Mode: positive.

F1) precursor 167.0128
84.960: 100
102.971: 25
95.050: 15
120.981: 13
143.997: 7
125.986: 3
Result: Likely inorganic or metal-containing ion. Elutes at 5.6 min.

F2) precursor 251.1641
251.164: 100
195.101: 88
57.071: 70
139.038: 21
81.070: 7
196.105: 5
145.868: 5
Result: Likely 3,5-Di-Tert-Butyl-4-Hydroxybenzoic Acid, CC(C)(C)c1cc(C(=O)O)cc(C(C)(C)C)c1O (C15H22O3, [M+H]+). Elutes at 5.6 min.
Annotated peaks: 57.071 = C4H9+ (C11H14O3 lost) | 81.070 = C6H9+ (C9H14O3 lost) | 139.038 = C7H7O3+ (C8H16 lost) | 195.101 = C11H15O3+ (C4H8 lost) | 251.164 = C15H23O3+ precursor
Structure candidates for C15H22O3 [M+H]+, most likely first: 3,5-Di-Tert-Butyl-4-Hydroxybenzoic Acid, CC(C)(C)c1cc(C(=O)O)cc(C(C)(C)C)c1O 71% | none of these 29%

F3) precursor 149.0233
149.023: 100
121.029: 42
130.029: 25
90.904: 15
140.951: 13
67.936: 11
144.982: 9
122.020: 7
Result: Composition C8H5O3+; not identified further. This scan alone may not settle the call. Elutes at 5.6 min.

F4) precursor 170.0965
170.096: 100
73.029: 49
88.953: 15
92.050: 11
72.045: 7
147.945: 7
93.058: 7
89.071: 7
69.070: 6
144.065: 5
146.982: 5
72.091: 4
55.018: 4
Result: Composition C12H12N+; not identified further. Elutes at 5.7 min.

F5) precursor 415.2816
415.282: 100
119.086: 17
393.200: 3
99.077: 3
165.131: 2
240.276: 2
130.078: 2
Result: Ion formula probably C24H40NaO4+. This scan alone may not settle the call. Elutes at 5.7 min.
Annotated peaks: 119.086 = C9H11+ | 130.078 = C10H10+• | 415.282 = C24H40NaO4+ precursor

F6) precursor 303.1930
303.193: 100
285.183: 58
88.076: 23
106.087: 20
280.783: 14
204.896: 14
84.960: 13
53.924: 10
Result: Ion formula probably C17H28NaO3+. This scan alone may not settle the call. Elutes at 5.8 min.

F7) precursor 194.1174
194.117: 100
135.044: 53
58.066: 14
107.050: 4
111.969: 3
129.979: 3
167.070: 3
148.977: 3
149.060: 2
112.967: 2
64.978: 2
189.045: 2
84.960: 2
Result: Tentatively (4-carboxyphenyl)methyl-trimethylazanium, C[N+](C)(C)Cc1ccc(C(=O)O)cc1 (C11H16NO2, [M]+). Elutes at 5.8 min.
Annotated peaks: 58.066 = C3H8N+ (C8H8O2 lost) | 107.050 = C7H7O+ (C4H9NO lost) | 135.044 = C8H7O2+ (C3H9N lost) | 149.060 = C9H9O2+ (C2H7N lost) | 194.117 = C11H16NO2+ precursor
Structure candidates for C11H16NO2 [M]+, most likely first: (4-carboxyphenyl)methyl-trimethylazanium, C[N+](C)(C)Cc1ccc(C(=O)O)cc1 57% | (3-carboxyphenyl)methyl-trimethylazanium, C[N+](C)(C)Cc1cccc(C(=O)O)c1 6% | none of these 37%

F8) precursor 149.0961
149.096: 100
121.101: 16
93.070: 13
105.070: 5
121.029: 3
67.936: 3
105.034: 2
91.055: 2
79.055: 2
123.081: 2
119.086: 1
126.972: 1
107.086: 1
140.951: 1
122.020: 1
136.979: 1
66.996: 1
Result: C10H13O+; most likely C10H12O as [M+H]+. No structure assigned. Elutes at 5.8 min.
Annotated peaks: 79.055 = C6H7+ (C4H6O lost) | 91.055 = C7H7+ (C3H6O lost) | 93.070 = C7H9+ (C3H4O lost) | 105.034 = C7H5O+ (C3H8 lost) | 105.070 = C8H9+ (C2H4O lost) | 107.086 = C8H11+ (C2H2O lost) | 119.086 = C9H11+ (CH2O lost) | 121.101 = C9H13+ (CO lost) | 123.081 = C8H11O+ (C2H2 lost) | 149.096 = C10H13O+ precursor
Structure candidates for C10H12O [M+H]+, most likely first: Mesitaldehyde, Cc1cc(C)c(C=O)c(C)c1 9% | Cuminaldehyde, CC(C)c1ccc(C=O)cc1 3% | 2,4,5-trimethylbenzaldehyde, Cc1cc(C)c(C=O)cc1C 3% | none of these 85%

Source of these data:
Sample origin: Rattus norvegicus
MS platform: Q Exactive
Sample: method: C18 reverse phase, positive mode, Q Exactive; material: blood plasma; sleep: ad libitum; extract: methanol-water methanol-water (4:1); treatment: control diet; strain: Sprague Dawley; time: time point 4; latitude and longitude as deposited: 42.06 N, 87.67 W
Dataset: ONR Primary - Stool and Plasma
Keywords: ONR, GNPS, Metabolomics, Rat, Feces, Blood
